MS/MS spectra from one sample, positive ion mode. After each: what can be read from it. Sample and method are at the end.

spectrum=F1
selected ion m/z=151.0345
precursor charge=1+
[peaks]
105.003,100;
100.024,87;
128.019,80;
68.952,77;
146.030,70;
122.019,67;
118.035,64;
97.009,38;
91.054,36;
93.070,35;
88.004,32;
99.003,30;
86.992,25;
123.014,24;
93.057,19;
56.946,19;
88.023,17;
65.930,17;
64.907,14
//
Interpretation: Reads as magnesium adduct ion (MgC5H7N2O2+). Estimated probability 0.52. It comes off at 8.4 min. Collision energy 40.

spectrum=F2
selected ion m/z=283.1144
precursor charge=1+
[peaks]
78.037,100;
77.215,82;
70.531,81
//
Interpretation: Ion formula probably C12H20NaO6+. A better scan would help confirm this. Some main peaks are unassigned, so the spectrum may be mixed. The spectrum may be mixed. It comes off at 8.4 min. Collision energy 40.

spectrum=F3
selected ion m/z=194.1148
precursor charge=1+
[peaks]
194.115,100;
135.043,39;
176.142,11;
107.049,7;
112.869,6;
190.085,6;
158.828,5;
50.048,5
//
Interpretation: Composition C9H17NNaO2+; not identified further. This ion alone may not settle the call. It comes off at 8.4 min. Collision energy 40.

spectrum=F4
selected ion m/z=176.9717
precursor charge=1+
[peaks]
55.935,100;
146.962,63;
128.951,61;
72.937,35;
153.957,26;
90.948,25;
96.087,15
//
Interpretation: Reads as inorganic or metal-containing ion. Estimated probability 0.80. It comes off at 8.4 min. Collision energy 40.

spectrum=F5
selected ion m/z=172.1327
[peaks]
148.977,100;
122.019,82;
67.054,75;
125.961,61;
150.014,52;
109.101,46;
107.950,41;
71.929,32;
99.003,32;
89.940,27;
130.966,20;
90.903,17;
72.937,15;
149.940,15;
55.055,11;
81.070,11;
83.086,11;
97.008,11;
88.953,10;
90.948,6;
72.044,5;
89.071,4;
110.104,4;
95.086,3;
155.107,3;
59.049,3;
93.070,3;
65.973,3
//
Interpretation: Ion formula probably C9H18NO2+. Some main peaks are unassigned, so the spectrum may be mixed. The spectrum may be mixed. It comes off at 8.4 min. Collision energy 40.

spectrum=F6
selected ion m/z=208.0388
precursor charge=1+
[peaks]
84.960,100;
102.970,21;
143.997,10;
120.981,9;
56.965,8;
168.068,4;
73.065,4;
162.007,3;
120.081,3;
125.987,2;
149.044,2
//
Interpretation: Reads as inorganic or metal-containing ion. Estimated probability 0.80. It comes off at 8.4 min. Collision energy 40.

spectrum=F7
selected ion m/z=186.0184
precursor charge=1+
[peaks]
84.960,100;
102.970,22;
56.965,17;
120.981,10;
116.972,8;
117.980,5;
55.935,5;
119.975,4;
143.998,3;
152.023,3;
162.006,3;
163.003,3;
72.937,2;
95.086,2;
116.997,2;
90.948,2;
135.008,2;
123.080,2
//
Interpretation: Reads as inorganic or metal-containing ion. Estimated probability 0.80. It comes off at 8.4 min. Collision energy 40.

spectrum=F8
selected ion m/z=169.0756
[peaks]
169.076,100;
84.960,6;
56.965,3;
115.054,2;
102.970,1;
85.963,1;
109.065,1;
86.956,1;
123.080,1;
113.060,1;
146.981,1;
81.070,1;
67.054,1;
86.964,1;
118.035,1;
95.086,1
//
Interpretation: Formula: undetermined. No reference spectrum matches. It comes off at 8.4 min. Collision energy 40.

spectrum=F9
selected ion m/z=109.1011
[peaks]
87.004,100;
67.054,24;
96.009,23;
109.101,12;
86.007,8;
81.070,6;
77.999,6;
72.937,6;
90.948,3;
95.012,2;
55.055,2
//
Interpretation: Composition C8H13+; not identified further. This ion alone may not settle the call. Some main peaks are unassigned, so the spectrum may be mixed. It comes off at 8.4 min. Collision energy 40.

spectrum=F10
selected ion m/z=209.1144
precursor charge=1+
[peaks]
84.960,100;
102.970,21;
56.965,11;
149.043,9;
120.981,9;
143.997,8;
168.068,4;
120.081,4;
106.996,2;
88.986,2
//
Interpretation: Ion formula probably C10H18NaO3+. The call may need more than this one scan. Some main peaks are unassigned, so the spectrum may be mixed. The spectrum may be mixed. It comes off at 8.5 min. Collision energy 40.

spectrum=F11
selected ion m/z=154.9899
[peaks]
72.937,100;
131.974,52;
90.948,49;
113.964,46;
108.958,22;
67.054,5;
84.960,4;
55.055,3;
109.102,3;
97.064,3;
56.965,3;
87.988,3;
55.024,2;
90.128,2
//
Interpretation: Reads as inorganic or metal-containing ion. Estimated probability 0.80. It comes off at 8.5 min. Collision energy 40.

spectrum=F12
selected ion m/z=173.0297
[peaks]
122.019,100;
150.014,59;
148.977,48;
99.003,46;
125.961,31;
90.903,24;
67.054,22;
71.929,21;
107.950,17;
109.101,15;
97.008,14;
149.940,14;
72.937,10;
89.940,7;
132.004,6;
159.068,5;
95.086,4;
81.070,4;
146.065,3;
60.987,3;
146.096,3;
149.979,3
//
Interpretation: Formula: undetermined. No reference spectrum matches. It comes off at 8.5 min. Collision energy 40.

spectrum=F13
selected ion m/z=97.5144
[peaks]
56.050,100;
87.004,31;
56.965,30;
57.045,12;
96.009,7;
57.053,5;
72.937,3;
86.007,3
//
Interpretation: Formula: undetermined. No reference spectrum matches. The spectrum may be mixed. It comes off at 8.5 min. Collision energy 40.

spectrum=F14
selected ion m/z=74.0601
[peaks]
74.060,100 [precursor];
56.050,37 [C3H6N+];
57.034,3 [C3H5O+];
57.070,2
//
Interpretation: Tentatively Aminoacetone, CC(=O)CN (C3H7NO, [M+H]+). Estimated probability 0.52. It comes off at 8.5 min. Collision energy 40.
Structure candidates for C3H7NO [M+H]+, most likely first: Aminoacetone, CC(=O)CN, p=0.52; none of these, p=0.48

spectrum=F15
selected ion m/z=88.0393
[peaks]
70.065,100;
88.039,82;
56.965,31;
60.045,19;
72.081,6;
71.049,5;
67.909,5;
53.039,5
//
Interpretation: Composition C3H6NO2+; not identified further. Possibly formed in the source. It comes off at 8.5 min. Collision energy 40.

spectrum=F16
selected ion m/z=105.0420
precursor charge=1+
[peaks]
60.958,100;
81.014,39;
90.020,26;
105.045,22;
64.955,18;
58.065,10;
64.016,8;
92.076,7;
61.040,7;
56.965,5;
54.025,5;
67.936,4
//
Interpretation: Composition C4H6N2Na+; not identified further. This ion alone may not settle the call. Some main peaks are unassigned, so the spectrum may be mixed. The spectrum may be mixed. It comes off at 8.6 min. Collision energy 40.

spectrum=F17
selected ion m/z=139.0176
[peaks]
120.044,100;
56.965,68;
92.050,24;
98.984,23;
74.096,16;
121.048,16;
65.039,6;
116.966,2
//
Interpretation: Reads as inorganic or metal-containing ion. A better scan would help confirm this. Estimated probability 0.78. It comes off at 8.6 min. Collision energy 40.

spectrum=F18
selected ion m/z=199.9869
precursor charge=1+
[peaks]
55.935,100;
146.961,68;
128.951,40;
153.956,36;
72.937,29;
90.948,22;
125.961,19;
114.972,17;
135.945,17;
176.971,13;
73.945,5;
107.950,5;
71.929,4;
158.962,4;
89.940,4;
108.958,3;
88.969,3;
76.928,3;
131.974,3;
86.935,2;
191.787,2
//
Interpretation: Reads as inorganic or metal-containing ion. Estimated probability 0.80. It comes off at 8.7 min. Collision energy 40.

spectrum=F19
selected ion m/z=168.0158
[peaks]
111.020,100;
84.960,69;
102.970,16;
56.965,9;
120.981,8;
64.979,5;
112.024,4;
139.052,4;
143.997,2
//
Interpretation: Reads as inorganic or metal-containing ion. A better scan would help confirm this. Estimated probability 0.78. It comes off at 8.7 min. Collision energy 40.

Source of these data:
Species: Canis lupus familiaris
MS platform: Thermo Q Exactive Orbitrap
Sample: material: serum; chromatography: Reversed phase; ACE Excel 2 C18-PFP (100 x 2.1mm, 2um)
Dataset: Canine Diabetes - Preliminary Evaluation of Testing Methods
